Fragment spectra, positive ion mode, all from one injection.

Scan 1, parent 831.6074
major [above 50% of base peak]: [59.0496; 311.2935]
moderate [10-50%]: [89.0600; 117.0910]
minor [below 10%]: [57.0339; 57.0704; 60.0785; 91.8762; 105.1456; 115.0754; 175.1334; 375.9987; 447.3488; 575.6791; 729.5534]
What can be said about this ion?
Likely CC(O)COC(C)COC(C)COC(C)COC(C)COC(C)COC(C)COC(C)COC(C)COC(C)COC(C)COC(C)COC(C)COC(C)CO (C42H86O15, [M+H]+). Likely class: Organooxygen compounds. (p = 0.75). Retention time: 8.7 min.
Peak formulas, by exact mass: 729.5534 C41H77O10+; 447.3488 C28H47O4+; 311.2935 C20H39O2+; 175.1334 C9H19O3+; 117.0910 C6H13O2+; 115.0754 C6H11O2+; 89.0600 C4H9O2+; 59.0496 C3H7O+; 57.0704 C4H9+; 57.0339 C3H5O+
Candidates for C42H86O15 [M+H]+, with the chance of each: CC(O)COC(C)COC(C)COC(C)COC(C)COC(C)COC(C)COC(C)COC(C)COC(C)COC(C)COC(C)COC(C)COC(C)CO 75%; not listed 25%

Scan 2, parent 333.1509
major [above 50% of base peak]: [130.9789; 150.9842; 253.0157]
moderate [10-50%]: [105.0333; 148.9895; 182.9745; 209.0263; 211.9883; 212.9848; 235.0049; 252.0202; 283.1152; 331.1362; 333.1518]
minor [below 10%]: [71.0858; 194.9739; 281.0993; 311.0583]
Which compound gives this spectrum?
Probably not a sample metabolite as such: iron adduct ion, FeC18H29O2+. (p = 0.61). Retention time: 6.4 min.

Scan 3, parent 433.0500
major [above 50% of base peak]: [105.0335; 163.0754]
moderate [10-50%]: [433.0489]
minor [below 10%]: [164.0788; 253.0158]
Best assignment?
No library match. Formula candidates: C20H18O7PS+ (score 0.57, explains 91%). If right, neutral C20H17O7PS, [M+H]+. Under C20H18O7PS+: fragment formulas: 163.0754 C10H11O2+, 105.0335 C7H5O+. Retention time: 6.4 min.

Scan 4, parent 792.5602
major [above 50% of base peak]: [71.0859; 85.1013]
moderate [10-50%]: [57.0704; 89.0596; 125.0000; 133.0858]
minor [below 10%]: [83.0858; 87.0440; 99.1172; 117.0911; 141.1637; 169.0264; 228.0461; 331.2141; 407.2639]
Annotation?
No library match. No formula scored well. By mass alone: 141.1637 C10H21+, 133.0858 C6H13O3+, 117.0911 C6H13O2+, 99.1172 C7H15+, 89.0596 C4H9O2+, 87.0440 C4H7O2+, 85.1013 C6H13+, 83.0858 C6H11+, 71.0859 C5H11+, 57.0704 C4H9+. Possible markers: 133.0858 (polyethylene glycol unit), 89.0596 (polyethylene glycol unit). Retention time: 8.3 min.

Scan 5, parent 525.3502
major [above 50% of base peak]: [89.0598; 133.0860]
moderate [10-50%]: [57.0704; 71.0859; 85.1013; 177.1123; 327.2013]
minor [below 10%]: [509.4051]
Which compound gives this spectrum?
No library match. Formula candidates: C26H50N2NaO7+ (score 0.22, explains 94%). By mass alone: 133.0860 C6H13O3+, 89.0598 C4H9O2+, 85.1013 C6H13+, 71.0859 C5H11+, 57.0704 C4H9+. Possible markers: 133.0860 (polyethylene glycol unit), 89.0598 (polyethylene glycol unit). Retention time: 7.3 min.

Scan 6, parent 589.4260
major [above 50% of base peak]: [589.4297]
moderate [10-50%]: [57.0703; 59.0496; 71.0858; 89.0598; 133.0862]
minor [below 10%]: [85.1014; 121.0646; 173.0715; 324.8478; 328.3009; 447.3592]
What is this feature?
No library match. No formula scored well. By mass alone: 133.0862 C6H13O3+, 121.0646 C8H9O+, 89.0598 C4H9O2+, 85.1014 C6H13+, 71.0858 C5H11+, 59.0496 C3H7O+, 57.0703 C4H9+. Possible markers: 133.0862 (polyethylene glycol unit), 89.0598 (polyethylene glycol unit). Retention time: 7.8 min.

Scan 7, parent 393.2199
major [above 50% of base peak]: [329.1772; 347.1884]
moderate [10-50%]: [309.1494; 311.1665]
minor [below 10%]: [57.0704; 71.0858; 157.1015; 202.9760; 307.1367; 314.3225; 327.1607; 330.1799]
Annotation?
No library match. No formula scored well. By mass alone: 71.0858 C5H11+, 57.0704 C4H9+. Retention time: 8.3 min.

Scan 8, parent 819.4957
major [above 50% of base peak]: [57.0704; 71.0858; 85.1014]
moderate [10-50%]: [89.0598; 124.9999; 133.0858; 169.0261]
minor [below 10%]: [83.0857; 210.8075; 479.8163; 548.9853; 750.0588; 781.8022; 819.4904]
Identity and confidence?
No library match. No formula scored well. By mass alone: 133.0858 C6H13O3+, 89.0598 C4H9O2+, 85.1014 C6H13+, 83.0857 C6H11+, 71.0858 C5H11+, 57.0704 C4H9+. Possible markers: 133.0858 (polyethylene glycol unit), 89.0598 (polyethylene glycol unit). Retention time: 8.2 min.

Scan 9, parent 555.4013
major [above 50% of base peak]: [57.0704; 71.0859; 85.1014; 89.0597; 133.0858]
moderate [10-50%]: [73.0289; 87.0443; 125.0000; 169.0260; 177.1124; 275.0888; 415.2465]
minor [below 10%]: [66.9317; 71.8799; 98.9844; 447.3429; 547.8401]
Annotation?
Tentatively bis[2-(2-decoxyethoxy)ethyl] hydrogen phosphate, CCCCCCCCCCOCCOCCOP(=O)(O)OCCOCCOCCCCCCCCCC or a related isomer (C28H59O8P, [M+H]+). (p = 0.51). Retention time: 8.0 min.
Peak formulas, by exact mass: 415.2465 C18H40O8P+; 275.0888 C8H20O8P+; 169.0260 C4H10O5P+; 125.0000 C2H6O4P+; 98.9844 H4O4P+; 87.0443 C4H7O2+; 85.1014 C6H13+; 73.0289 C3H5O2+; 71.0859 C5H11+; 57.0704 C4H9+
Candidates for C28H59O8P [M+H]+, with the chance of each: bis[2-(2-decoxyethoxy)ethyl] hydrogen phosphate, CCCCCCCCCCOCCOCCOP(=O)(O)OCCOCCOCCCCCCCCCC 42%; CCCCCCCCCCCCCCCCCCCCOCCOCCOCCOCCOP(=O)(O)O 6%; not listed 52%

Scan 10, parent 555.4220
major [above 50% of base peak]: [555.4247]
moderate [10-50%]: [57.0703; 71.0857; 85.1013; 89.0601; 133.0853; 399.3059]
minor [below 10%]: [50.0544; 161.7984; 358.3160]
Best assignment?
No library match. Formula candidates: C30H60NaO7+ (score 0.50, explains 73%). By mass alone: 89.0601 C4H9O2+, 85.1013 C6H13+, 71.0857 C5H11+, 57.0703 C4H9+. Possible markers: 89.0601 (polyethylene glycol unit). Retention time: 8.6 min.

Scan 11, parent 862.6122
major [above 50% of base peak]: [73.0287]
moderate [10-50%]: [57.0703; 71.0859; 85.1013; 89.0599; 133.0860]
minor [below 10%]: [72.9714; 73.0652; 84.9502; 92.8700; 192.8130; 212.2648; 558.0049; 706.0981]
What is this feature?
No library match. No formula scored well. By mass alone: 133.0860 C6H13O3+, 89.0599 C4H9O2+, 85.1013 C6H13+, 73.0652 C4H9O+, 73.0287 C3H5O2+, 71.0859 C5H11+, 57.0703 C4H9+. Possible markers: 89.0599 (polyethylene glycol unit). Retention time: 7.6 min.

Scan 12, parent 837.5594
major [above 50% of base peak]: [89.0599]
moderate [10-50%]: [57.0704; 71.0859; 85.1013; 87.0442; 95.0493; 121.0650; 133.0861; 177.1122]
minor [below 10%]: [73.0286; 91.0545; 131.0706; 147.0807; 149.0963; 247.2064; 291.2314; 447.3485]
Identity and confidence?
Tentatively CCCCCCCCCc1ccc(OCCOCCOCCOCCOCCOCCOCCOCCOCCOCCOCCOCCOCCOCCO)cc1 or a related isomer (C43H80O15, [M+H]+). Likely class: Phenol ethers. (p = 0.51). Retention time: 6.8 min.
Peak formulas, by exact mass: 447.3485 C28H47O4+; 291.2314 C19H31O2+; 247.2064 C17H27O+; 177.1122 C8H17O4+; 149.0963 C10H13O+; 147.0807 C10H11O+; 133.0861 C6H13O3+; 131.0706 C6H11O3+; 121.0650 C8H9O+; 95.0493 C6H7O+; 91.0545 C7H7+; 89.0599 C4H9O2+; 87.0442 C4H7O2+; 85.1013 C6H13+; 73.0286 C3H5O2+; 71.0859 C5H11+; 57.0704 C4H9+
Candidates for C43H80O15 [M+H]+, with the chance of each: CCCCCCCCCc1ccc(OCCOCCOCCOCCOCCOCCOCCOCCOCCOCCOCCOCCOCCOCCO)cc1 42%; CCC(C)CCC(CC)c1ccc(OCCOCCOCCOCCOCCOCCOCCOCCOCCOCCOCCOCCOCCOCCO)cc1 3%; not listed 55%

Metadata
Acquired on: Q Exactive
Sample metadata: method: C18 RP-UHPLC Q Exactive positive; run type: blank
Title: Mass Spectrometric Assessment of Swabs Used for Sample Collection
